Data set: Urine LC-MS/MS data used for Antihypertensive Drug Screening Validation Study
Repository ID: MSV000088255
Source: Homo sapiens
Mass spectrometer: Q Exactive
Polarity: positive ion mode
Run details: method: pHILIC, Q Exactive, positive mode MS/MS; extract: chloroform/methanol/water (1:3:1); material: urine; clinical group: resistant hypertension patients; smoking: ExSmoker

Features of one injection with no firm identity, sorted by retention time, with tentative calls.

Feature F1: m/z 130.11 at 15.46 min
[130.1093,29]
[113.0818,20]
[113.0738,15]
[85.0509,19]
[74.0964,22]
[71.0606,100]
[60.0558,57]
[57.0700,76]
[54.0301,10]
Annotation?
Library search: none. No confident formula. By mass alone: 113.0818 C4H9N4+, 74.0964 C4H12N+, 71.0606 C3H7N2+, 57.0700 C4H9+.

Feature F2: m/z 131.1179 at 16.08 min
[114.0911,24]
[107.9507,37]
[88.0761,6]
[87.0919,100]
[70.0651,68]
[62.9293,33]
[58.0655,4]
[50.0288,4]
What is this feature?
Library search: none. No confident formula. By mass alone: 114.0911 C6H12NO+, 88.0761 C4H10NO+, 87.0919 C4H11N2+, 70.0651 C4H8N+.

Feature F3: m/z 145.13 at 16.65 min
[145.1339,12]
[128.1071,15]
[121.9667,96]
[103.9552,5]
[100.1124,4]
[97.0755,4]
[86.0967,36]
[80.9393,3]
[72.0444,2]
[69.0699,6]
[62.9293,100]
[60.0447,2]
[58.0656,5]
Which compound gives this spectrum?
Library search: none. No confident formula.

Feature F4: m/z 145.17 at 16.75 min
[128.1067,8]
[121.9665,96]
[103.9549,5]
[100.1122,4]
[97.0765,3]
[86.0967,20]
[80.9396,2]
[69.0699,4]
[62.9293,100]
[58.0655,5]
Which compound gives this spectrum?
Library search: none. No confident formula. By mass alone: 86.0967 C5H12N+, 58.0655 C3H8N+.

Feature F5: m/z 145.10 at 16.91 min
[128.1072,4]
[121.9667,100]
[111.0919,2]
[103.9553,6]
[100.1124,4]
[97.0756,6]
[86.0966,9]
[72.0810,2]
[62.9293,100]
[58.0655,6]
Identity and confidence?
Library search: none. No confident formula.

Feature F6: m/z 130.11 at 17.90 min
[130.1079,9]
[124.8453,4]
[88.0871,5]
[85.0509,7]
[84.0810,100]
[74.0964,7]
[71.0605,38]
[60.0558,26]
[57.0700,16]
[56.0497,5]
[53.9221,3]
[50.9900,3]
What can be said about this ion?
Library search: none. No confident formula. By mass alone: 84.0810 C5H10N+, 74.0964 C4H12N+, 71.0605 C3H7N2+, 57.0700 C4H9+.

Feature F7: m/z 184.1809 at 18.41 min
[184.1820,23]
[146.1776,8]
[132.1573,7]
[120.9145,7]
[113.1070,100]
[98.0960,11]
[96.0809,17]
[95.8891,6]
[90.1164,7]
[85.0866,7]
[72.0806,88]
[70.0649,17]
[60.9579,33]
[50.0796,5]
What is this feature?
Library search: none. No confident formula. By mass alone: 113.1070 C6H13N2+, 98.0960 C6H12N+, 96.0809 C6H10N+, 72.0806 C4H10N+, 70.0649 C4H8N+.

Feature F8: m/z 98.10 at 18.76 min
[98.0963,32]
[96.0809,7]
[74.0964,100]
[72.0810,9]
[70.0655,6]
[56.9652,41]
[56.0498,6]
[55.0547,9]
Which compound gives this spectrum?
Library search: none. No confident formula.

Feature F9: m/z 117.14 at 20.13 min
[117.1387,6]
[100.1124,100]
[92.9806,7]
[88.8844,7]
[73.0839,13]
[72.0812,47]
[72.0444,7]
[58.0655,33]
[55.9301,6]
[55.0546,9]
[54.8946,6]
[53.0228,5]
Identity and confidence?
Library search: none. No confident formula. By mass alone: 100.1124 C6H14N+, 72.0812 C4H10N+, 58.0655 C3H8N+.

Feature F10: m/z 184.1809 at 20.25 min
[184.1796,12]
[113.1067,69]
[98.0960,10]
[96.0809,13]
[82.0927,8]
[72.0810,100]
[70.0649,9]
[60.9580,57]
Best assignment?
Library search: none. No confident formula. By mass alone: 98.0960 C6H12N+, 96.0809 C6H10N+, 72.0810 C4H10N+, 70.0649 C4H8N+.

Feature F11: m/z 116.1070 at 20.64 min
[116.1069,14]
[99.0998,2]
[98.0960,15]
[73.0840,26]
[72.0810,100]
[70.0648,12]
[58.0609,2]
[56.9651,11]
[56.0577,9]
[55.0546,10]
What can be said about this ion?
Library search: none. No confident formula. By mass alone: 98.0960 C6H12N+, 72.0810 C4H10N+, 70.0648 C4H8N+, 55.0546 C4H7+.

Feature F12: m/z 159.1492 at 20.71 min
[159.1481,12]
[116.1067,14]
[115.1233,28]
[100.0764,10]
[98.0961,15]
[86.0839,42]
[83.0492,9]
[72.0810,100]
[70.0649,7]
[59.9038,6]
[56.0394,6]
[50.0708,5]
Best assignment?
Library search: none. No confident formula. By mass alone: 116.1067 C6H14NO+, 115.1233 C6H15N2+, 98.0961 C6H12N+, 72.0810 C4H10N+, 70.0649 C4H8N+.

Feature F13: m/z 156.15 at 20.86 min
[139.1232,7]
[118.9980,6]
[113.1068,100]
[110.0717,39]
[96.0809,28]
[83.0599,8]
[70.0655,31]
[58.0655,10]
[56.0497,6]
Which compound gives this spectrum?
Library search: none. No confident formula. By mass alone: 139.1232 C8H15N2+, 113.1068 C6H13N2+, 96.0809 C6H10N+, 83.0599 C4H7N2+, 70.0655 C4H8N+, 58.0655 C3H8N+, 56.0497 C3H6N+.

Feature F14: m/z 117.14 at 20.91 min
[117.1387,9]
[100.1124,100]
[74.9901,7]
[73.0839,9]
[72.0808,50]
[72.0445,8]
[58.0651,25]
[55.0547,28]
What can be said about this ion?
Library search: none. No confident formula. By mass alone: 100.1124 C6H14N+, 72.0808 C4H10N+, 58.0651 C3H8N+.

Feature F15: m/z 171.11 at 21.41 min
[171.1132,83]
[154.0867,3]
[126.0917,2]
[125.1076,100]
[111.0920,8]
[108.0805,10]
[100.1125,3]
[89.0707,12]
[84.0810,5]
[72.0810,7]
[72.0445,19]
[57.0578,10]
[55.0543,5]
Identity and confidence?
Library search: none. No confident formula. By mass alone: 89.0707 C3H9N2O+, 72.0810 C4H10N+.
